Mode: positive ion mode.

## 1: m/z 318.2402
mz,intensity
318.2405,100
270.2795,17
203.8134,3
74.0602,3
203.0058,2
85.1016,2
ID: Small ions: 85.1016 C6H13+, 74.0602 C3H8NO+. RT = 5.7 min

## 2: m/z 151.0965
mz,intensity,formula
89.0597,100,C4H9O2+ (C2H6O2 lost)
95.0855,5,
109.1011,4,
109.0757,4,
128.0198,3,
146.9737,3,
149.0762,3,
134.0716,3,
105.0704,3,
80.0113,2,
ID: Likely Triethylene glycol, OCCOCCOCCO (C6H14O4, [M+H]+). Likely class: Organooxygen compounds. RT = 5.9 min.
Candidates for C6H14O4 [M+H]+, with the chance of each: Triethylene glycol, OCCOCCOCCO 77%; other 23%

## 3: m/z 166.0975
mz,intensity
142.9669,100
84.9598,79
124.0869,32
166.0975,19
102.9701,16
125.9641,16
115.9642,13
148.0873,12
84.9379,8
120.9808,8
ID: Ion formula probably C8H12N3O+. The call may need more than this one scan. Some main peaks are unassigned, so the spectrum may be mixed. RT = 6.7 min

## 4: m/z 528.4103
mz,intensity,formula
89.0596,100,C4H9O2+
133.0856,42,C6H13O3+
71.0857,25,C5H11+
57.0703,24,C4H9+
85.1012,15,C6H13+
317.0264,9,
73.0650,8,C4H9O+
77.9878,7,
256.1796,7,
314.2336,7,
ID: Tentatively CCCCCCCCCCOCCOCCOCCOCCOCCOCCOCCOCCO or a related isomer (C26H54O9, [M+NH4]+). Likely class: Organooxygen compounds. RT = 6.3 min.
Candidates for C26H54O9 [M+NH4]+, with the chance of each: CCCCCCCCCCOCCOCCOCCOCCOCCOCCOCCOCCO 68%; other 32%

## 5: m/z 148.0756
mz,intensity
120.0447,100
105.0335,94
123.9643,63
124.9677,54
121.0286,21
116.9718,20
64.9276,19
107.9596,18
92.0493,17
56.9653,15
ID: Ion C9H10NO+, likely [M+H]+ of C9H9NO; structure open. RT = 5.9 min

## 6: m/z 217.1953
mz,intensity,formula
217.1951,100,C16H25+ (precursor)
80.9478,36,
147.1163,22,C11H15+ (C5H10 lost)
161.1324,13,C12H17+ (C4H8 lost)
95.0856,12,C7H11+
133.1011,11,C10H13+ (C6H12 lost)
119.0849,10,C9H11+ (C7H14 lost)
93.0694,9,C7H9+
121.1009,8,C9H13+ (C7H12 lost)
152.9647,8,
ID: Composition C16H25+; not identified further. RT = 6.4 min

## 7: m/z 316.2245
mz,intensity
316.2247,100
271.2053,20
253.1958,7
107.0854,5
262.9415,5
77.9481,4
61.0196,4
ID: Ion formula probably C18H31NNaO2+. Another ion of the same compound would help confirm this. RT = 5.9 min

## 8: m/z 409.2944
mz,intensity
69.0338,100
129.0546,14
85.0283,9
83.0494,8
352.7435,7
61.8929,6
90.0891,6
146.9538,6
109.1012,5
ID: Ranked ion formulas (unconfirmed): C24H41O5+ (69% of fragment height). Top candidate: [M+H]+ of C24H40O5. Assuming C24H41O5+: main product ions: 129.0546 C6H9O3+, 109.1012 C8H13+, 85.0283 C4H5O2+, 83.0494 C5H7O+, 69.0338 C4H5O+. RT = 5.9 min

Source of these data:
Organism: Mus musculus
Mass spectrometer: Q Exactive
Latitude and longitude as deposited: 40.10 N, 107.25 W
Treatment: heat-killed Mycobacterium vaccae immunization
Material: blood plasma
Time: day 64
Method: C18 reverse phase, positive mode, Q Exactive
Social defeat: no (home cage control)
Setting: chronic disruption of rhythms
Strain: C57BL/6N
Data set: ONR Primary - plasma
